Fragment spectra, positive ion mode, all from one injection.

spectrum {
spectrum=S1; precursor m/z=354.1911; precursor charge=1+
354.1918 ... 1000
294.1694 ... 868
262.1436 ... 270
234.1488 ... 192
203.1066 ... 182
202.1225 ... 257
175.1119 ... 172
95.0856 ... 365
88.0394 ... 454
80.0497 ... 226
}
Fragments with one fitting formula: 95.0856 C7H11+, 88.0394 C3H6NO2+, 80.0497 C5H6N+. Formula: undetermined. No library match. Retention time: 5.7 min.

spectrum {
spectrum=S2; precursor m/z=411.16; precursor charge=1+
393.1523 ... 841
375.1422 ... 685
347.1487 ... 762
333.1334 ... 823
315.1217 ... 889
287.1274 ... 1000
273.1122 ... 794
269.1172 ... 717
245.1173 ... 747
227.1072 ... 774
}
Probably not a sample metabolite as such: calcium adduct ion, CaC15H33NO7S+. (p = 0.72). Retention time: 5.7 min.

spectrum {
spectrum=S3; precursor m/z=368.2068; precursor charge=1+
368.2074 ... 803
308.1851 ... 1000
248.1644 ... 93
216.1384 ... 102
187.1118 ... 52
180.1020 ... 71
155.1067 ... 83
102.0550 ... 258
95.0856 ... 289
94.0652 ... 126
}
Fragments with one fitting formula: 155.1067 C9H15O2+, 102.0550 C4H8NO2+, 95.0856 C7H11+, 94.0652 C6H8N+. Formula: undetermined. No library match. Retention time: 5.7 min.

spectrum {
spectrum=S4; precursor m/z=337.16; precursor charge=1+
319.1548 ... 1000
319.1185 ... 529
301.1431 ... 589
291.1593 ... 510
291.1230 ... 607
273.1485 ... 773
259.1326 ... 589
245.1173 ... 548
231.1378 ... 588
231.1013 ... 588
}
Probably not a sample metabolite as such: calcium adduct ion, CaC13H31NO4S+. (p = 0.70). Retention time: 5.8 min.

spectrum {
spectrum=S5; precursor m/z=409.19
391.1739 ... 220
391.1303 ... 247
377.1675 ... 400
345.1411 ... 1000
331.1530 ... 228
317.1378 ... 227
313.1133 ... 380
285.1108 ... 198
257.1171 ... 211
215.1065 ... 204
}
Probably not a sample metabolite as such: calcium adduct ion, CaC17H36NO5Cl+. (p = 0.66). Retention time: 5.8 min.

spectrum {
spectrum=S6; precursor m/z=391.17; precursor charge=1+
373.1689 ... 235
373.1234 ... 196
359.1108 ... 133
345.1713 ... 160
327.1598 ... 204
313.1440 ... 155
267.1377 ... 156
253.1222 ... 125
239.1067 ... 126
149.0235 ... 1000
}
Formula: undetermined. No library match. Retention time: 5.9 min.

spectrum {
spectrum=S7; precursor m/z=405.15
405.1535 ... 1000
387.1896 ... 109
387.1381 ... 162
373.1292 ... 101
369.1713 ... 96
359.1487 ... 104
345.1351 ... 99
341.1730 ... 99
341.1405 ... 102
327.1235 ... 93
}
Probably not a sample metabolite as such: calcium adduct ion, CaC16H31NO6S+. (p = 0.55). Retention time: 5.9 min.

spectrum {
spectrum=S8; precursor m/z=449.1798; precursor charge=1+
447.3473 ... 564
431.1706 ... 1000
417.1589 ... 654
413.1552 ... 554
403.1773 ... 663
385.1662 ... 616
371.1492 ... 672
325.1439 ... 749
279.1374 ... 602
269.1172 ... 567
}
Likely metal adduct ion. (p = 0.62). Retention time: 5.9 min.

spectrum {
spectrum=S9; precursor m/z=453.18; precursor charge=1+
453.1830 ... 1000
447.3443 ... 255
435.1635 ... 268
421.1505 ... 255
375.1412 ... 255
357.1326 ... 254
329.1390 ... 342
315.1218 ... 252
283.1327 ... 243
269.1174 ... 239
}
Probably not a sample metabolite as such: calcium adduct ion, CaC18H36NO7Cl+. (p = 0.53). Retention time: 6.0 min.

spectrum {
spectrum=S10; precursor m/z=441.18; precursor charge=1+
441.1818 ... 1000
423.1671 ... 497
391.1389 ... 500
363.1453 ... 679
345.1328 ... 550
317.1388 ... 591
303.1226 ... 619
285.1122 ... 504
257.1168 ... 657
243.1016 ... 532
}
Probably not a sample metabolite as such: calcium adduct ion, CaC17H36NO7Cl+. (p = 0.68). Retention time: 6.0 min.

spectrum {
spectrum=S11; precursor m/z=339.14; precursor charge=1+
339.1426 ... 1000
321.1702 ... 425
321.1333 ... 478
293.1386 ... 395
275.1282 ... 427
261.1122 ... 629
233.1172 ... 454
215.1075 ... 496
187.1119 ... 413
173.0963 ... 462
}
Probably not a sample metabolite as such: calcium adduct ion, CaC17H28O2Cl+. (p = 0.53). Retention time: 6.0 min.

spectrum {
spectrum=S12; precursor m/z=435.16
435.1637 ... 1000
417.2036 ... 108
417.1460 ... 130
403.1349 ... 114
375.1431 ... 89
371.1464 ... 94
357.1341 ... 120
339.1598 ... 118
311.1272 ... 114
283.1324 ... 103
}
Likely metal adduct ion. (p = 0.55). Retention time: 6.1 min.

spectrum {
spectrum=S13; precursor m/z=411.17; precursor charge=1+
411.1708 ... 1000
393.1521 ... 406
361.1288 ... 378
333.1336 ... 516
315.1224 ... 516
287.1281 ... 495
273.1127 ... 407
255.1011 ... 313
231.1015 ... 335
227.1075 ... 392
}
Probably not a sample metabolite as such: calcium adduct ion, CaC16H34NO6Cl+. (p = 0.74). Retention time: 6.2 min.

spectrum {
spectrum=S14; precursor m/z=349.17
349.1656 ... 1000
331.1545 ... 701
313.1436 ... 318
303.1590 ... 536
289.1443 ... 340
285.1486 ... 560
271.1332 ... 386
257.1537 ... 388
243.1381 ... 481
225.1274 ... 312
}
Formula: undetermined. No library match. Retention time: 6.2 min.

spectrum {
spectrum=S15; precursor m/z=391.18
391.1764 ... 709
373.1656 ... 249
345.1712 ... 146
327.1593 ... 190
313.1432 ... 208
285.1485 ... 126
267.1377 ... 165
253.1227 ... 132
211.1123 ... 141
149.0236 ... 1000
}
Formula: undetermined. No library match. Retention time: 6.3 min.

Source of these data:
Source given for the study: environmental samples
Mass spectrometer: Q Exactive
Study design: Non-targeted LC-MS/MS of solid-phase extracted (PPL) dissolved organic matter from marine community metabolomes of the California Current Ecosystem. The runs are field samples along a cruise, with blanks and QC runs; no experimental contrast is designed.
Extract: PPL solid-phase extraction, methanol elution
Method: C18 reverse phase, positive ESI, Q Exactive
Latitude and longitude as deposited: 34.85 N, 121.40 W
Material: seawater dissolved organic matter
Study: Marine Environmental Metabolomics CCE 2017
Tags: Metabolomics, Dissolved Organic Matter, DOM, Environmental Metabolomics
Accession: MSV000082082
